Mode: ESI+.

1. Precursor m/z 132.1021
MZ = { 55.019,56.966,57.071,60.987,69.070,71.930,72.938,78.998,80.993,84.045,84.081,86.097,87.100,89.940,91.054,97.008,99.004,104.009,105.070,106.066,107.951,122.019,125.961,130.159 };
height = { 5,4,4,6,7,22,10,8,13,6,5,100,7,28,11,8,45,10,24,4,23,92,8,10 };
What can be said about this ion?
Likely formula C6H13NO2 ([M+H]+, ion C6H14NO2+). Some main peaks are unassigned, so the spectrum may be mixed. Retention time: 2.2 min.

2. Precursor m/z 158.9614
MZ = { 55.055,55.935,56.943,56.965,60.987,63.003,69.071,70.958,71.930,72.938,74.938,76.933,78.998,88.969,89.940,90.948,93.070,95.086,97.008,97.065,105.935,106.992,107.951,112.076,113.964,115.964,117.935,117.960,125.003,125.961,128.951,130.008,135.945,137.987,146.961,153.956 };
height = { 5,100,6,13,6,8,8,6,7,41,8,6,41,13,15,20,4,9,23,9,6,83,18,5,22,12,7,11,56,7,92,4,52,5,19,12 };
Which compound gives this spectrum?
Reads as inorganic or metal-containing ion. (p = 0.80). Retention time: 2.2 min.

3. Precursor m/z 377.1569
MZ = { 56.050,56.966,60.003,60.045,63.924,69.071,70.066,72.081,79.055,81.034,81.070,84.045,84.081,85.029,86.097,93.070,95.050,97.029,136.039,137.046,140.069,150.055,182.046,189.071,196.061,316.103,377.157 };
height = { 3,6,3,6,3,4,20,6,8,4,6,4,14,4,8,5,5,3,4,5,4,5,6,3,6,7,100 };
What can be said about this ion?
Small ions: 97.029 C5H5O2+, 95.050 C6H7O+, 93.070 C7H9+, 86.097 C5H12N+, 85.029 C4H5O2+, 84.081 C5H10N+, 84.045 C4H6NO+, 81.070 C6H9+, 81.034 C5H5O+, 79.055 C6H7+, 72.081 C4H10N+, 70.066 C4H8N+, 69.071 C5H9+, 60.045 C2H6NO+, 56.050 C3H6N+. Often a marker: 86.097 (leucine or isoleucine immonium), 84.081 (lysine or pipecolate immonium), 84.045 (glutamate or glutamine fragment); isomers are possible. Formula: undetermined. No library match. Retention time: 2.2 min.

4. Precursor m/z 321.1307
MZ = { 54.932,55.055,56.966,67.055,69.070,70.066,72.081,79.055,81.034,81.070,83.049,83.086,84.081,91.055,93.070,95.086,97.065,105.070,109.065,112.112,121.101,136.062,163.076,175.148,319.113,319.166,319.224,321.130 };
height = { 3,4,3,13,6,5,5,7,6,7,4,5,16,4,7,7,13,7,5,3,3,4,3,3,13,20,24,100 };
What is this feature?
Small ions: 121.101 C9H13+, 112.112 C7H14N+, 105.070 C8H9+, 97.065 C6H9O+, 95.086 C7H11+, 93.070 C7H9+, 91.055 C7H7+, 84.081 C5H10N+, 83.086 C6H11+, 83.049 C5H7O+, 81.070 C6H9+, 81.034 C5H5O+, 79.055 C6H7+, 72.081 C4H10N+, 70.066 C4H8N+, 69.070 C5H9+, 67.055 C5H7+, 55.055 C4H7+. Often a marker: 91.055 (benzyl or tropylium), 84.081 (lysine or pipecolate immonium), 70.066 (proline immonium); isomers are possible. Formula: undetermined. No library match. Retention time: 2.2 min.

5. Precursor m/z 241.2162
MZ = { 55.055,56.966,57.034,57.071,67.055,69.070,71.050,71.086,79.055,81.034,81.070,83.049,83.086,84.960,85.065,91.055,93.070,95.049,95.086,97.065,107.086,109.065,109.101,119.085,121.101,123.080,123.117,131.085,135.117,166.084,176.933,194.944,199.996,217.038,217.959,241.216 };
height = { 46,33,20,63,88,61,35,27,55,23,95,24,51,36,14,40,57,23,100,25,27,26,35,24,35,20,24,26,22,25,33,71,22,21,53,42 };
ann = ["C4H7+","","C3H5O+","C4H9+","C5H7+","C5H9+","C4H7O+","C5H11+","C6H7+","C5H5O+","C6H9+","C5H7O+","C6H11+","","C5H9O+","C7H7+","C7H9+","C6H7O+","C7H11+","C6H9O+","C8H11+","C7H9O+","C8H13+","C9H11+","C9H13+","C8H11O+","C9H15+","","","","","","","","","precursor"]
Which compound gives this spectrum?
Tentatively the lipid FA 15:1 (C15H28O2, [M+H]+). (p = 0.56). Retention time: 2.2 min.

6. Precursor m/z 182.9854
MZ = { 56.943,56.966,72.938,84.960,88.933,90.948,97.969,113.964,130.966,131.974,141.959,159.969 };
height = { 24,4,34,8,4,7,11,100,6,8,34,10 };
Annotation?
Reads as inorganic or metal-containing ion. (p = 0.80). Retention time: 2.2 min.

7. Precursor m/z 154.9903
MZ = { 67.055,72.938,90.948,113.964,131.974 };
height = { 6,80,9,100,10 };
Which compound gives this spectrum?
Likely iron adduct ion: FeC4H7N2O+. (p = 0.94). Retention time: 2.2 min.

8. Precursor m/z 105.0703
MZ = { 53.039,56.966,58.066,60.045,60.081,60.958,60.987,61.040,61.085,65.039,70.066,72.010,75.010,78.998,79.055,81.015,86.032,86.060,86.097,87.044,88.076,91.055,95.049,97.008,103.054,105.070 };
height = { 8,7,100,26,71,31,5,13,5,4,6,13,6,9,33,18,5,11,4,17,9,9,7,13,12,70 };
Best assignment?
Small ions: 103.054 C8H7+, 91.055 C7H7+, 79.055 C6H7+, 53.039 C4H5+. Formula: undetermined. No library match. Retention time: 2.2 min.

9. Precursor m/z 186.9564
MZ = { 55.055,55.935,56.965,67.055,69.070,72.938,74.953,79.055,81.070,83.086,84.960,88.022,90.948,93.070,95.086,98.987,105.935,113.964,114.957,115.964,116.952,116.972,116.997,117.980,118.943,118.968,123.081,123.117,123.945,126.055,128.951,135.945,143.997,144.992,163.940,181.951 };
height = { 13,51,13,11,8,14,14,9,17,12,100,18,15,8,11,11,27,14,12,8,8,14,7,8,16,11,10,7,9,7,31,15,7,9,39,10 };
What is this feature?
Reads as inorganic or metal-containing ion. (p = 0.80). Retention time: 2.1 min.

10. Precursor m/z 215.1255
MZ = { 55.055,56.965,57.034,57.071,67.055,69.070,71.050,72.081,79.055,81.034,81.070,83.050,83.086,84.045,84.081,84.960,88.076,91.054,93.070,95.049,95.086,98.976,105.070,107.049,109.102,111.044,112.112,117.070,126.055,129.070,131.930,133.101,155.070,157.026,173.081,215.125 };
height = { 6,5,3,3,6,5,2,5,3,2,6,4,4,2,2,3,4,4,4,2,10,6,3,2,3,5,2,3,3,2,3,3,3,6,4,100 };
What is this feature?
Small ions: 112.112 C7H14N+, 84.081 C5H10N+, 72.081 C4H10N+, 57.071 C4H9+. Often a marker: 84.081 (lysine or pipecolate immonium); isomers are possible. Formula: undetermined. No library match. Retention time: 2.2 min.

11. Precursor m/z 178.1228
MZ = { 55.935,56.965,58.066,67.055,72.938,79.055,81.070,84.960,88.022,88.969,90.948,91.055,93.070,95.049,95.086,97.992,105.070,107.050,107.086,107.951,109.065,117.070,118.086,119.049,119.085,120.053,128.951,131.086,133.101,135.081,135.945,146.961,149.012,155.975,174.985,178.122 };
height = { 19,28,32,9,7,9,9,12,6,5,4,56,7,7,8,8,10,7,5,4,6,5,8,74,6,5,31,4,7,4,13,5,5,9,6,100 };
ann = ["","","C3H8N+","C5H7+","","C6H7+ (C5H9NO lost)","C6H9+ (C5H7NO lost)","","","","","C7H7+ (C4H9NO lost)","C7H9+ (C4H7NO lost)","C6H7O+ (C5H9N lost)","C7H11+ (C4H5NO lost)","","C8H9+ (C3H7NO lost)","C7H7O+ (C4H9N lost)","C8H11+ (C3H5NO lost)","","C7H9O+ (C4H7N lost)","C9H9+ (C2H7NO lost)","","C8H7O+ (C3H9N lost)","C9H11+ (C2H5NO lost)","","","C10H11+ (CH5NO lost)","C10H13+ (CH3NO lost)","C9H11O+ (C2H5N lost)","","","","","","precursor"]
Which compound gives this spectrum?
Likely formula C11H15NO ([M+H]+, ion C11H16NO+). (p = 0.81). Retention time: 2.2 min.

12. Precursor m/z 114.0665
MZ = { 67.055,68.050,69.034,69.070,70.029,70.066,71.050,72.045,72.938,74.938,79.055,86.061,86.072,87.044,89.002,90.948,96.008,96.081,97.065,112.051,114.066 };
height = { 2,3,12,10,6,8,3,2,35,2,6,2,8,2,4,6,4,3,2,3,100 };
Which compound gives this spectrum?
Best ion formula, uncertain: C4H8N3O+. A better scan would help confirm this. Retention time: 2.2 min.

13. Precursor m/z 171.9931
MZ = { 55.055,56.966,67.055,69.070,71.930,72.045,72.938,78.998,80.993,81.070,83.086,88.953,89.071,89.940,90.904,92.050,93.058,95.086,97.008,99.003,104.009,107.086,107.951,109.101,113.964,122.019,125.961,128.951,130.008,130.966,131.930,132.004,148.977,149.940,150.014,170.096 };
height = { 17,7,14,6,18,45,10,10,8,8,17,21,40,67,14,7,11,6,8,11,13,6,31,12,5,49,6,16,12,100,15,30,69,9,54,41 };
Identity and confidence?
Reads as inorganic or metal-containing ion. A better scan would help confirm this. (p = 0.78). Retention time: 2.2 min.

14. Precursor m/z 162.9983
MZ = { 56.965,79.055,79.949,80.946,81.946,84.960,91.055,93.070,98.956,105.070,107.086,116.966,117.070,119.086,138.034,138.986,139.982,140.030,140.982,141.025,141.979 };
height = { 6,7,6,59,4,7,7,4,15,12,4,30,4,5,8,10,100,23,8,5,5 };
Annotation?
Reads as inorganic or metal-containing ion. A better scan would help confirm this. (p = 0.78). Retention time: 2.3 min.

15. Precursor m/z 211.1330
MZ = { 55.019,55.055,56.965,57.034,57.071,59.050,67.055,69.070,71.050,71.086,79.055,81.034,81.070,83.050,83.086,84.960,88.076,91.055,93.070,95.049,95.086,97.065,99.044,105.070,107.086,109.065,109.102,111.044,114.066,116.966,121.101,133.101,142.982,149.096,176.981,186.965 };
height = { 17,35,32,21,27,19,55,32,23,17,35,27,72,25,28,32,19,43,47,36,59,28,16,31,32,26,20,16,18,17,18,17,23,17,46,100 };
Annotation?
Small ions: 133.101 C10H13+, 121.101 C9H13+, 111.044 C6H7O2+, 109.102 C8H13+, 109.065 C7H9O+, 107.086 C8H11+, 105.070 C8H9+, 99.044 C5H7O2+, 97.065 C6H9O+, 95.086 C7H11+, 95.049 C6H7O+, 93.070 C7H9+, 91.055 C7H7+, 88.076 C4H10NO+, 83.086 C6H11+, 83.050 C5H7O+, 81.070 C6H9+, 81.034 C5H5O+, 79.055 C6H7+, 71.086 C5H11+, 71.050 C4H7O+, 69.070 C5H9+, 67.055 C5H7+, 59.050 C3H7O+, 57.071 C4H9+, 57.034 C3H5O+, 55.055 C4H7+, 55.019 C3H3O+. Often a marker: 91.055 (benzyl or tropylium); isomers are possible. Formula: undetermined. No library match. Retention time: 2.1 min.

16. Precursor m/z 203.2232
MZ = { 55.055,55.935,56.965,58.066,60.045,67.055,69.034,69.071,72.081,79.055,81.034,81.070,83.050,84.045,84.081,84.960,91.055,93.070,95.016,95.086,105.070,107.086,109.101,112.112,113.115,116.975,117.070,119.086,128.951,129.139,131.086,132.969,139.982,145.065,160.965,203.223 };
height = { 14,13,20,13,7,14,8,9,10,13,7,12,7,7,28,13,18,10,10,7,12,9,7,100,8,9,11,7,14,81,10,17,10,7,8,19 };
ann = ["C4H7+","","","C3H8N+","","C5H7+","","C5H9+","C4H10N+","C6H7+","","C6H9+","","","C5H10N+","","C7H7+","C7H9+","","C7H11+","C8H9+ (C2H18N4 lost)","C8H11+ (C2H16N4 lost)","C8H13+ (C2H14N4 lost)","","","","","","","C7H17N2+ (C3H10N2 lost)","","","","","","precursor"]
Annotation?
Best ion formula, uncertain: C10H27N4+. Class: Organonitrogen compounds. (p = 0.84). Retention time: 2.2 min.

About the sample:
Species: Mus musculus
MS platform: Q Exactive
Study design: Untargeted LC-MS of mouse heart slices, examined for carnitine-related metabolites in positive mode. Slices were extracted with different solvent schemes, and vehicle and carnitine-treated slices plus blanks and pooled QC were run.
Sample metadata: material: heart slices; extract: dichloromethane-methanol (3:1); method: C8 column, positive mode, Q Exactive
Title: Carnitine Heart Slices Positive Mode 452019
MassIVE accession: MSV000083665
